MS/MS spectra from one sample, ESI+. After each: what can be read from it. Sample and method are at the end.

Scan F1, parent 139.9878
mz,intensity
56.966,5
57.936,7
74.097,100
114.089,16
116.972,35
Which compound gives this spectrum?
Likely inorganic or metal-containing ion. A better scan would help confirm this. Estimated probability 0.76. Retention 3.4 min.

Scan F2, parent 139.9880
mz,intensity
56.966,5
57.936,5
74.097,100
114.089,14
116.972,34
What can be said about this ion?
Likely inorganic or metal-containing ion. A better scan would help confirm this. Estimated probability 0.78. Retention 3.6 min.

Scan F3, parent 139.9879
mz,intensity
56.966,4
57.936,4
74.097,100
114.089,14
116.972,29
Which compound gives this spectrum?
Likely inorganic or metal-containing ion. A better scan would help confirm this. Estimated probability 0.78. Retention 3.1 min.

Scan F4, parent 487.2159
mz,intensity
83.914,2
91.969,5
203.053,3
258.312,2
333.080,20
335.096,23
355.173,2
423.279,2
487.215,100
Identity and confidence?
Tentatively C=CC(C)(CCC=C(C)CO)OC1OC(COC2OCC(O)C(O)C2O)C(O)C(O)C1O or a related isomer (C21H36O11, [M+Na]+). Likely class: Fatty Acyls. Estimated probability 0.51. Retention 1.8 min.
Structure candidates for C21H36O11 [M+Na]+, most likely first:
C=CC(C)(CCC=C(C)CO)OC1OC(COC2OCC(O)C(O)C2O)C(O)C(O)C1O 0.17
none of these 0.83
Peak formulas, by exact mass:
203.053 C6H12NaO6+
333.080 C11H18NaO10+
335.096 C11H20NaO10+
355.173 C16H28NaO7+
487.215 precursor

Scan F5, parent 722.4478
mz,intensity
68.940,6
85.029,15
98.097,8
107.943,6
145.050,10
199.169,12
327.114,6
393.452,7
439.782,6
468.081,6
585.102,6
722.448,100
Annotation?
Tentative composition C39H64NO11+. Estimated probability 0.56. Retention 1.9 min.
Structure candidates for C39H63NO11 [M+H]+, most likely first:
beta2-Solanine, CC1CCC2C(C)C3C(CC4C5CC=C6CC(OC7OC(CO)C(O)C(OC8OC(CO)C(O)C(O)C8O)C7O)CCC6(C)C5CCC43C)N2C1 0.38
none of these 0.62
Peak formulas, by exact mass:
85.029 C4H5O2+
98.097 C6H12N+
145.050 C6H9O4+
199.169 C12H23O2+
722.448 precursor

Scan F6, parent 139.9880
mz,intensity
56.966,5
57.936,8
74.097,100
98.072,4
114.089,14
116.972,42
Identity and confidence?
Likely inorganic or metal-containing ion. A better scan would help confirm this. Estimated probability 0.78. Retention 3.8 min.

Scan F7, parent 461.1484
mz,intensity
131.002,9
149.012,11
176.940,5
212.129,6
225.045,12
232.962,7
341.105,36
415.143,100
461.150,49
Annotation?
Neutral losses: CH2O2 to 415.143. Formula candidates: C21H25N4O6S+ (93% of fragment height). Retention 2.5 min.

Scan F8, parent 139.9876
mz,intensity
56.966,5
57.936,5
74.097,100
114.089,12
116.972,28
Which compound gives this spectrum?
Likely inorganic or metal-containing ion. A better scan would help confirm this. Estimated probability 0.67. Retention 3.2 min.

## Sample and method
Organism or sample type: Solanum tuberosum
Acquired on: Orbitrap
Extract: methanol with 1% acetic acid
Material: tuber skin (periderm)
Keywords: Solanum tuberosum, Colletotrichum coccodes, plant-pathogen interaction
